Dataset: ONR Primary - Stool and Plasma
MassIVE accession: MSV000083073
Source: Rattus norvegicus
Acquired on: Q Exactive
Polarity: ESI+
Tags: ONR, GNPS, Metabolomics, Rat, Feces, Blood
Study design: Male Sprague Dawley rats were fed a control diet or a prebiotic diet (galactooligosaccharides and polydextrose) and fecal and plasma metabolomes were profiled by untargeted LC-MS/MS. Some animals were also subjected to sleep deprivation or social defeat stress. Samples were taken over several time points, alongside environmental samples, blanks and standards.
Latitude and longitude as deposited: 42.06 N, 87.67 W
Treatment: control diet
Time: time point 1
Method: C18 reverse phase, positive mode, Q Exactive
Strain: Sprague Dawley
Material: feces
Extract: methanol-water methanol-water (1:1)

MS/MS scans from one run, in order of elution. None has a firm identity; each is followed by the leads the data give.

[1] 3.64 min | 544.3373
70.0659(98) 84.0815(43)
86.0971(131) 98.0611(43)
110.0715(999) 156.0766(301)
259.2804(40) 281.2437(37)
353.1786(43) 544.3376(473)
Likely formula C30H45N3O6 ([M+H]+, ion C30H46N3O6+). Estimated probability 0.71.
Candidates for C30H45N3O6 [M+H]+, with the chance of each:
- CC(CCC(=O)NC(Cc1cnc[nH]1)C(=O)O)C1CCC2C3C(O)CC4CC(O)CCC4(C)C3CC(=O)C12C (in silico) (8%)
- CC(CCC(=O)NC(Cc1cnc[nH]1)C(=O)O)C1CCC2C3C(=O)C(O)C4CC(O)CCC4(C)C3CCC12C (in silico) (4%)
- none of these (88%)
Peaks:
- 544.3376 precursor
- 156.0766 C6H10N3O2+
- 110.0715 C5H8N3+
- 98.0611 C5H8NO+
- 86.0971 C5H12N+
- 84.0815 C5H10N+
- 70.0659 C4H8N+

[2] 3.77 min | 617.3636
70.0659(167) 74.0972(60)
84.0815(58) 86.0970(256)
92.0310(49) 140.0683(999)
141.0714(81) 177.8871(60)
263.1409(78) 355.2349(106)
Best ion formula, uncertain: C31H49N6O7+. This scan alone may not settle the call.

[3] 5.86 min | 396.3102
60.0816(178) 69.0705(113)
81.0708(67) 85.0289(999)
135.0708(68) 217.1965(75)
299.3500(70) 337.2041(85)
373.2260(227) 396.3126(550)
Composition C23H42NO4+; not identified further. Class: Fatty Acyls. This scan alone may not settle the call. Estimated probability 0.98.
Peaks:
- 396.3126 precursor
- 85.0289 C4H5O2+
- 81.0708 C6H9+
- 69.0705 C5H9+
- 60.0816 C3H10N+

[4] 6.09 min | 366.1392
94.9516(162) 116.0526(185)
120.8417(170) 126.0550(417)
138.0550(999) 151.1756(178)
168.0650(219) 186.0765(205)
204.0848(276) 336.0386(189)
Mass differences fit C6H12O6 to 186.0765. Small ions: 138.0550 C7H8NO2+, 126.0550 C6H8NO2+. Formula: undetermined. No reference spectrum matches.
